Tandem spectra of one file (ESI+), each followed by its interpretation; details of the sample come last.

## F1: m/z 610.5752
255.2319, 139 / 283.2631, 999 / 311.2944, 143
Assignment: Best ion formula, uncertain: C38H76NO4+. Confidence 0.82. RT 55.6 min.
Ranked candidates for C38H76NO4 [M]+: bis(2-hexadecanoyloxyethyl)-dimethylazanium, CCCCCCCCCCCCCCCC(=O)OCC[N+](C)(C)CCOC(=O)CCCCCCCCCCCCCCC, p=0.36; something else, p=0.64
Annotated peaks: 255.2319 = C16H31O2+; 283.2631 = C18H35O2+; 311.2944 = C20H39O2+

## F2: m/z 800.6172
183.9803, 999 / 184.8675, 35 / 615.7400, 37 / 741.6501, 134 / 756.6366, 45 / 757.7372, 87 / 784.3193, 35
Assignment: Best ion formula, uncertain: C45H87NO8P+. Class: Glycerophospholipids. Confidence 0.57. RT 56.1 min.

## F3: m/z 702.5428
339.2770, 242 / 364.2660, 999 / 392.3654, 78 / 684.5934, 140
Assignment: Best ion formula, uncertain: C39H77NO7P+. A better scan would help confirm this. RT 57.0 min.

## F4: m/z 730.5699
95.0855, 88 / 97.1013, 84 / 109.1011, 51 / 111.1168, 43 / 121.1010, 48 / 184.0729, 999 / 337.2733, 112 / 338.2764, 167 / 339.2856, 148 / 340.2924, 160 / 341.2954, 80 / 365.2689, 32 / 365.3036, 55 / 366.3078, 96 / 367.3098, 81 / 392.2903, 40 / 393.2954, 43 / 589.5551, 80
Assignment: Low-mass fragments fit 109.1011 C8H13+, 97.1013 C7H13+, 95.0855 C7H11+. No confident formula. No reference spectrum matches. RT 57.8 min.

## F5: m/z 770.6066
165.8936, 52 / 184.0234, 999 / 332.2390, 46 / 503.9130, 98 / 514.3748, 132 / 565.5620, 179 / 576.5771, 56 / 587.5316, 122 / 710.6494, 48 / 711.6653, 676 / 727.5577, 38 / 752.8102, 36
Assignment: Best ion formula, uncertain: C44H85NO7P+. RT 58.3 min.

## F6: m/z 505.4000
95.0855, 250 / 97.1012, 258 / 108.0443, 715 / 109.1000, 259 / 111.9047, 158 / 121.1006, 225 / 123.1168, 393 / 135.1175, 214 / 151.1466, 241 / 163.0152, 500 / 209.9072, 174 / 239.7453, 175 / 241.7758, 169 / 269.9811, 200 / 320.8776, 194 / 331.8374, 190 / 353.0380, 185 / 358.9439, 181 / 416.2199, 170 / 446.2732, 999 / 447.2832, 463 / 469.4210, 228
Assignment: Low-mass fragments fit 135.1175 C10H15+, 123.1168 C9H15+, 121.1006 C9H13+, 108.0443 C6H6NO+, 97.1012 C7H13+, 95.0855 C7H11+. No confident formula. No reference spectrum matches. RT 58.4 min.

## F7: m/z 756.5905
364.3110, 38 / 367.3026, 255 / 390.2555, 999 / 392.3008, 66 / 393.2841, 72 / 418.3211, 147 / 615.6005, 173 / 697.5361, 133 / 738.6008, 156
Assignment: Composition C43H83NO7P+; not identified further. Class: Glycerophospholipids. A better scan would help confirm this. Confidence 0.97. RT 59.3 min.

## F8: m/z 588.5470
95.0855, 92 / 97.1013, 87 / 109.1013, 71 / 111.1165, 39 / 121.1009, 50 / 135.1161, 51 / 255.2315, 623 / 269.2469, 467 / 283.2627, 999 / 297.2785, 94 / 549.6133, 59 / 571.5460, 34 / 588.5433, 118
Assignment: Low-mass fragments fit 135.1161 C10H15+, 121.1009 C9H13+, 109.1013 C8H13+, 97.1013 C7H13+, 95.0855 C7H11+. Ranked ion formulas (unconfirmed): C37H70N3O2+ (78% of fragment height). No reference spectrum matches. RT 59.5 min.

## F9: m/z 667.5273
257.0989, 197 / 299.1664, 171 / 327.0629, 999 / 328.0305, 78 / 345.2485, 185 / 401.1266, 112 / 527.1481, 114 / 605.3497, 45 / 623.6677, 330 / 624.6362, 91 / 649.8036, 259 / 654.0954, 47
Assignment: Composition C41H72NaO5+; not identified further. Another ion of the same compound would help confirm this. RT 60.4 min.

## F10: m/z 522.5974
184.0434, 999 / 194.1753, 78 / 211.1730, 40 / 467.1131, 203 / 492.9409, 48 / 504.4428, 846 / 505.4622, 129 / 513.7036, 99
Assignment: Best ion formula, uncertain: C36H76N+. Some main peaks are unassigned, so the spectrum may be mixed. RT 60.7 min.

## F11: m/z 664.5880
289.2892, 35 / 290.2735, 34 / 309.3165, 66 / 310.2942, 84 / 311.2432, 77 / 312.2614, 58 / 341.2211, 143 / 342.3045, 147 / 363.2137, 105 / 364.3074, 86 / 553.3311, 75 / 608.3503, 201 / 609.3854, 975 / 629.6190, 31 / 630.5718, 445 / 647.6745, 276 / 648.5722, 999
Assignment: Best ion formula, uncertain: C41H78NO5+. Some main peaks are unassigned, so the spectrum may be mixed. RT 61.4 min.

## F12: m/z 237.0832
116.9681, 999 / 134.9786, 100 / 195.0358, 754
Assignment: Probably not a sample metabolite as such: calcium adduct ion, CaC8H21O3S+. Confidence 0.93. RT 61.7 min.

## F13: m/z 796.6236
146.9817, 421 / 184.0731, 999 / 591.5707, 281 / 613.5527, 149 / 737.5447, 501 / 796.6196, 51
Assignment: Best ion formula, uncertain: C44H88NNaO7P+. Class: Glycerophospholipids. Confidence 0.80. RT 63.4 min.
Annotated peaks: 146.9817 = C2H5NaO4P+; 737.5447 = C41H79NaO7P+; 796.6196 = C44H88NNaO7P+ (precursor)

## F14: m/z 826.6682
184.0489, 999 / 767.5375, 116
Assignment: Best ion formula, uncertain: C48H93NO7P+. Confidence 0.59. RT 63.9 min.

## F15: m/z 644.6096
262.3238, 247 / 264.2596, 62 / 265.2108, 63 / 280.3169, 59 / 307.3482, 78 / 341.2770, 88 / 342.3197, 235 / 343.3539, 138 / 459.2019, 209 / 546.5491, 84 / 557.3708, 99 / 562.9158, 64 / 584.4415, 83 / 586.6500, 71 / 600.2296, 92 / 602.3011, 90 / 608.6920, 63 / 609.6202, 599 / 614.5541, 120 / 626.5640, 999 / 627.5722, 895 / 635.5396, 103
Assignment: Best ion formula, uncertain: C39H80NO5+. The selected precursor is its M+2 isotope peak. RT 64.2 min.

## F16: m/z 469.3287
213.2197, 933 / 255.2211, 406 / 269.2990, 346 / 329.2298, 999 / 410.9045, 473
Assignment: Best ion formula, uncertain: C28H46NaO4+. Another ion of the same compound would help confirm this. RT 65.3 min.

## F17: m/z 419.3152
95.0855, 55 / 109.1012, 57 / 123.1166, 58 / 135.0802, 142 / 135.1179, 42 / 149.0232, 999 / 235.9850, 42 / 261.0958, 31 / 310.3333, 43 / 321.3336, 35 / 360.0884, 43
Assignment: Likely formula C26H42O4 ([M+H]+, ion C26H43O4+). Class: Benzene and substituted derivatives. Confidence 0.81. RT 65.9 min.
Ranked candidates for C26H42O4 [M+H]+: Diisononyl phthalate, CC(C)CCCCCCOC(=O)c1ccccc1C(=O)OCCCCCCC(C)C, p=0.07; Octyl decyl phthalate, CCCCCCCCCCOC(=O)c1ccccc1C(=O)OCCCCCCCC, p=0.05; 1-O-dodecyl 2-O-(4-methylpentyl) benzene-1,2-dicarboxylate, CCCCCCCCCCCCOC(=O)c1ccccc1C(=O)OCCCC(C)C, p=0.03; Dinonyl phthalate, CCCCCCCCCOC(=O)c1ccccc1C(=O)OCCCCCCCCC, p=0.03; something else, p=0.82
Annotated peaks: 95.0855 = C7H11+; 109.1012 = C8H13+; 123.1166 = C9H15+; 135.0802 = C9H11O+; 149.0232 = C8H5O3+

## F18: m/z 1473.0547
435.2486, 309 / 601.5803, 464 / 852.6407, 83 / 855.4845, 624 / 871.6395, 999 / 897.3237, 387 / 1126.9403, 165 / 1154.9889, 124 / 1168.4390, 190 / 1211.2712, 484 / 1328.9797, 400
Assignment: Best ion formula, uncertain: C81H152NO17P2+. Some main peaks are unassigned, so the spectrum may be mixed. RT 66.0 min.

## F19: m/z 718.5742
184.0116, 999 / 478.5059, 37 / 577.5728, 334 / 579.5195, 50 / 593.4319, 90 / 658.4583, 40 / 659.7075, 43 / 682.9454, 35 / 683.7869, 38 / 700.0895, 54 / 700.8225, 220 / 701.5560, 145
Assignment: Best ion formula, uncertain: C40H81NO7P+. A better scan would help confirm this. RT 67.2 min.

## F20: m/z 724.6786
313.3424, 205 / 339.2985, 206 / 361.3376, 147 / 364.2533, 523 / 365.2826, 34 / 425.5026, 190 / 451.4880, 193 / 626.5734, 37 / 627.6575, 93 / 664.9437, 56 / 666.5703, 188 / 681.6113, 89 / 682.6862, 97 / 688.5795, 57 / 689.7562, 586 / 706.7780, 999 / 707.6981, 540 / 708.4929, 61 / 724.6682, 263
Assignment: Best ion formula, uncertain: C45H90NO5+. A better scan would help confirm this. Some main peaks are unassigned, so the spectrum may be mixed. RT 67.4 min.

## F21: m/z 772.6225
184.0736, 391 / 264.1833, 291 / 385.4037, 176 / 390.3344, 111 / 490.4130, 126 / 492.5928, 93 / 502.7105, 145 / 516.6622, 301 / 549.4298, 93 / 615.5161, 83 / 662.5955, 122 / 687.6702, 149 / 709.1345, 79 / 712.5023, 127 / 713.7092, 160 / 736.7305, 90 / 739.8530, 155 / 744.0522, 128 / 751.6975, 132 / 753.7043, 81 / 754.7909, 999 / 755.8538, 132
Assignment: Best ion formula, uncertain: C44H87NO7P+. RT 67.6 min.

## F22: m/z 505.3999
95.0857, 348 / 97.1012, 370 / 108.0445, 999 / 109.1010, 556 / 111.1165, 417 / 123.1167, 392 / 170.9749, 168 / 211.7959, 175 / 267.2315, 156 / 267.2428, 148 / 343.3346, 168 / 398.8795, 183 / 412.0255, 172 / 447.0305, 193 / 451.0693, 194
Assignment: Ranked ion formulas (unconfirmed): C30H53N2O4+ (68% of fragment height). If right, neutral C30H52N2O4, [M+H]+. If C30H53N2O4+: fragment formulas: 343.3346 C25H43+, 267.2428 C16H31N2O+, 267.2315 C17H31O2+, 123.1167 C9H15+, 111.1165 C8H15+, 109.1010 C8H13+, 108.0445 C6H6NO+, 97.1012 C7H13+, 95.0857 C7H11+. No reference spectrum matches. RT 68.9 min.

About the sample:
Organism or sample type: Homo sapiens
Instrument: LTQ Orbitrap Velos
This injection: material: cultured lung cells, lipid extract; extract: MPLEx chloroform/methanol, organic phase (lipids); strain: Calu-3; time: 0 h; method: lipidomics LC-MS/MS, positive mode, C18 column, LTQ Orbitrap Velos; treatment: pandemic H1N1 influenza virus (Cal04)
Project: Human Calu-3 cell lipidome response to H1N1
